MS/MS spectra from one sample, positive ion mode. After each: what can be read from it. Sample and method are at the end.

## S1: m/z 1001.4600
  85.0289 | 18 "C4H5O2+"
  129.0547 | 11 "C6H9O3+"
  141.0182 | 9 "C6H5O4+"
  435.2890 | 12 "C29H39O3+"
  447.2895 | 27 "C30H39O3+"
  463.2852 | 9 "C30H39O4+"
  465.2998 | 100 "C30H41O4+"
  481.2936 | 11 "C30H41O5+"
  483.3101 | 27 "C30H43O5+"
  499.3039 | 8 "C30H43O6+"
ID: C48H73O22+; most likely C48H72O22 as [M+H]+. No structure assigned. Confidence 0.80. tR 5.0 min.

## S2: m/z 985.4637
  85.0289 | 25 "C4H5O2+"
  129.0545 | 16 "C6H9O3+"
  199.1118 | 16 "C14H15O+"
  401.2833 | 16 "C29H37O+"
  407.2580 | 22 "C27H35O3+"
  419.2942 | 14 "C29H39O2+"
  435.2885 | 33 "C29H39O3+"
  447.2895 | 97 "C30H39O3+"
  465.3000 | 100 "C30H41O4+"
  483.3102 | 41 "C30H43O5+"
ID: C48H73O21+; most likely C48H72O21 as [M+H]+. No structure assigned. Confidence 0.84. tR 5.0 min.

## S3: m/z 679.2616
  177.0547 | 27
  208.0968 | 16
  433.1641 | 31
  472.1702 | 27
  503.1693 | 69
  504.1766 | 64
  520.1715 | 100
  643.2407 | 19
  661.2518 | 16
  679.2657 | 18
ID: Neutral losses: H2O to 661.2518, 2 H2O to 643.2407. Candidate ion formulas, none certain: C34H39N4O11+, score 0.12. tR 5.0 min.

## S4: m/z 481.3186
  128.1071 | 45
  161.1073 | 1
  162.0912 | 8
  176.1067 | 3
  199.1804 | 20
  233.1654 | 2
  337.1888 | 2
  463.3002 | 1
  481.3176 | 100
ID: Candidate ion formulas, none certain: C28H41N4O3+, score 0.15. tR 5.0 min.

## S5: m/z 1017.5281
  73.0291 | 28 "C3H5O2+"
  85.0289 | 66 "C4H5O2+"
  97.0288 | 34 "C5H5O2+"
  115.0392 | 32 "C5H7O3+"
  129.0547 | 47 "C6H9O3+"
  147.0651 | 23 "C6H11O4+"
  225.0758 | 22 "C11H13O5+"
  253.1949 | 100 "C19H25+"
  271.2055 | 55 "C19H27O+"
  415.3201 | 23 "C27H43O3+"
ID: [M+H-H2O]+ of C50H82O22; a weak lead is coreajaponins A, CC(CCC1(O)OC2CC3C4CC=C5CC(OC6OC(CO)C(OC7OCC(O)C(O)C7O)C(O)C6OC6OC(C)C(O)C(O)C6O)CCC5(C)C4CCC3(C)C2C1C)COC1OC(CO)C(O)C(O)C1O or something close to it. Likely class: Steroids and steroid derivatives. Confidence 0.52. tR 5.1 min.

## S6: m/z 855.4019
  85.0290 | 19 "C4H5O2+"
  95.0860 | 23 "C7H11+"
  109.1015 | 25 "C8H13+"
  141.0182 | 49 "C6H5O4+"
  159.1172 | 17 "C12H15+"
  435.2893 | 27 "C29H39O3+"
  447.2893 | 43 "C30H39O3+"
  463.2845 | 23 "C30H39O4+"
  465.3002 | 100 "C30H41O4+"
  481.2936 | 25 "C30H41O5+"
ID: Ion formula probably C42H63O18+. Confidence 0.79. tR 5.1 min.

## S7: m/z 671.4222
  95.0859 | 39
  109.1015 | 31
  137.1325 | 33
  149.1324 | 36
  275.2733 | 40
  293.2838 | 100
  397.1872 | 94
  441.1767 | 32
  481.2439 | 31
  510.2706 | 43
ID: By mass alone: 137.1325 C10H17+, 109.1015 C8H13+, 95.0859 C7H11+. tR 5.1 min.

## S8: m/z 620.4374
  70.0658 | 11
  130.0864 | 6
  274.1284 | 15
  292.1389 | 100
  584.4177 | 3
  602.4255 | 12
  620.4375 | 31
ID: Candidate ion formulas, none certain: C32H62NO10+, score 0.84. If C32H62NO10+: fragments: 602.4255 C32H60NO9+, 292.1389 C12H22NO7+, 274.1284 C12H20NO6+, 130.0864 C6H12NO2+, 70.0658 C4H8N+. tR 5.1 min.

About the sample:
Sample origin: Acmispon argophyllus
Acquired on: Orbitrap Fusion
Study design: Survey of n-butanol extracts of many plant species and tissues (leaf, stem, flower) collected from a botanical garden, analysed by LC-MS/MS for plant peptides and metabolites. Each species and tissue is mostly a single extract, so the design does not support matched comparisons.
This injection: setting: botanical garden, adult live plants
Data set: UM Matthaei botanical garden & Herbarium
